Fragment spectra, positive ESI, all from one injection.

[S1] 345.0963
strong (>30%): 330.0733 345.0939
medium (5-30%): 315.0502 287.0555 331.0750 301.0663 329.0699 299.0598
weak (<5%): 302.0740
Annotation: Likely Pachypodol, COc1cc(O)c2c(=O)c(OC)c(-c3ccc(O)c(OC)c3)oc2c1 or a close isomer (C18H16O7, [M+H]+). Class: Flavonoids. (p = 0.86). Elutes at 6.1 min.
Candidates for C18H16O7 [M+H]+, with the chance of each: Pachypodol, COc1cc(O)c2c(=O)c(OC)c(-c3ccc(O)c(OC)c3)oc2c1, p=34% | Ayanin, COc1cc(O)c2c(=O)c(OC)c(-c3ccc(OC)c(O)c3)oc2c1, p=11% | not listed, p=55%
Annotated peaks: 287.0555: C15H11O6+ (loss of C3H6O) | 315.0502: C16H11O7+ (loss of C2H6) | 330.0733: C17H14O7+• | 345.0939: C18H17O7+ precursor

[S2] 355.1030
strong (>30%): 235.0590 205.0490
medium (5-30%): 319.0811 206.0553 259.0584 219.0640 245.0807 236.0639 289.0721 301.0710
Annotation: Tentatively Biflorin, Cc1cc(=O)c2c(O)c(C3OC(CO)C(O)C(O)C3O)c(O)cc2o1 or a related isomer (C16H18O9, [M+H]+). (p = 0.52). Elutes at 2.2 min.
Candidates for C16H18O9 [M+H]+, with the chance of each: Biflorin, Cc1cc(=O)c2c(O)c(C3OC(CO)C(O)C(O)C3O)c(O)cc2o1, p=24% | Isobiflorin, Cc1cc(=O)c2c(O)cc(O)c(C3OC(CO)C(O)C(O)C3O)c2o1, p=21% | not listed, p=55%
Annotated peaks: 205.0490: C11H9O4+ (loss of C5H10O5) | 219.0640: C12H11O4+ (loss of C4H8O5) | 235.0590: C12H11O5+ (loss of C4H8O4) | 245.0807: C14H13O4+ (loss of C2H6O5) | 289.0721: C15H13O6+ (loss of CH6O3) | 301.0710: C16H13O6+ (loss of 3 H2O) | 319.0811: C16H15O7+ (loss of 2 H2O)

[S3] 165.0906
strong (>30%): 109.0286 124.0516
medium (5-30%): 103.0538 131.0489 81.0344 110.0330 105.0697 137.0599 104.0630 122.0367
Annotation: Composition C10H13O2+; not identified further. Class: Phenols. (p = 1.00). Elutes at 5.2 min.
Annotated peaks: 81.0344: C5H5O+ (loss of C5H8O) | 103.0538: C8H7+ (loss of C2H6O2) | 105.0697: C8H9+ (loss of C2H4O2) | 109.0286: C6H5O2+ (loss of C4H8) | 124.0516: C7H8O2+• | 131.0489: C9H7O+ (loss of CH6O) | 137.0599: C8H9O2+ (loss of C2H4)

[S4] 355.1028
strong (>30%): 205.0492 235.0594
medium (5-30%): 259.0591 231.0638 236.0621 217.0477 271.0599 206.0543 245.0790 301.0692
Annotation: Tentatively Biflorin, Cc1cc(=O)c2c(O)c(C3OC(CO)C(O)C(O)C3O)c(O)cc2o1 or a related isomer (C16H18O9, [M+H]+). (p = 0.51). Elutes at 2.7 min.
Candidates for C16H18O9 [M+H]+, with the chance of each: Biflorin, Cc1cc(=O)c2c(O)c(C3OC(CO)C(O)C(O)C3O)c(O)cc2o1, p=20% | Isobiflorin, Cc1cc(=O)c2c(O)cc(O)c(C3OC(CO)C(O)C(O)C3O)c2o1, p=20% | not listed, p=60%
Annotated peaks: 205.0492: C11H9O4+ (loss of C5H10O5) | 231.0638: C13H11O4+ (loss of C3H8O5) | 235.0594: C12H11O5+ (loss of C4H8O4) | 259.0591: C14H11O5+ (loss of C2H8O4) | 271.0599: C15H11O5+ (loss of CH8O4) | 301.0692: C16H13O6+ (loss of 3 H2O)

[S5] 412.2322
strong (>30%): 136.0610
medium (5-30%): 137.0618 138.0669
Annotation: Tentatively CCCCCC(CC(=O)CCc1ccc(O)c(OC)c1)n1cnc2c(N)ncnc21 (C22H29N5O3, [M+H]+). Class: Imidazopyrimidines. (p = 0.65). Elutes at 5.0 min.
Candidates for C22H29N5O3 [M+H]+, with the chance of each: CCCCCC(CC(=O)CCc1ccc(O)c(OC)c1)n1cnc2c(N)ncnc21, p=65% | not listed, p=35%
Annotated peaks: 136.0610: C5H6N5+

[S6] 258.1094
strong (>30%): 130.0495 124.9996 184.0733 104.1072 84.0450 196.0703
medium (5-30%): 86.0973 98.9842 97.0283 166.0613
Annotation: Ion formula probably C8H21NO6P+. (p = 0.66). Elutes at 0.3 min.
Annotated peaks: 84.0450: C4H6NO+ (loss of C4H15O5P) | 86.0973: C5H12N+ (loss of C3H9O6P) | 97.0283: C5H5O2+ (loss of C3H16NO4P) | 98.9842: H4O4P+ (loss of C8H17NO2) | 104.1072: C5H14NO+ (loss of C3H7O5P) | 124.9996: C2H6O4P+ (loss of C6H15NO2) | 130.0495: C5H8NO3+ (loss of C3H13O3P) | 184.0733: C5H15NO4P+ (loss of C3H6O2)

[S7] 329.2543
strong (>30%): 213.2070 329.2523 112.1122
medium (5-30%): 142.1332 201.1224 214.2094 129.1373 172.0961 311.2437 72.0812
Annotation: Tentative formulas, best first: C16H33N4O3+ (77% of fragment height). If right, neutral C16H32N4O3, [M+H]+. Assuming C16H33N4O3+: fragments: 311.2437 C16H31N4O2+, 213.2070 C11H25N4+, 201.1224 C9H17N2O3+, 172.0961 C8H14NO3+, 142.1332 C7H16N3+, 112.1122 C7H14N+, 72.0812 C4H10N+. Elutes at 0.2 min.

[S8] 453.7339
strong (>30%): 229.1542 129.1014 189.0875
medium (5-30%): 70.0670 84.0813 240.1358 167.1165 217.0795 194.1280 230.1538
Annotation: By mass alone: 84.0813 C5H10N+. Commonly read as 84.0813 (lysine or pipecolate immonium), though other structures fit. Elutes at 3.5 min.

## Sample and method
Source given for the study: food metagenome
MS platform: maXis
Food category: food_source_complex
Material: Pie_pumpkin
Method: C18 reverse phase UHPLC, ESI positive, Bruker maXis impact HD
Setting: solid material, frozen
Extract: ethanol-water (19:1)
Data set: GFOP - Food - Beverage - Data set 1
Tags: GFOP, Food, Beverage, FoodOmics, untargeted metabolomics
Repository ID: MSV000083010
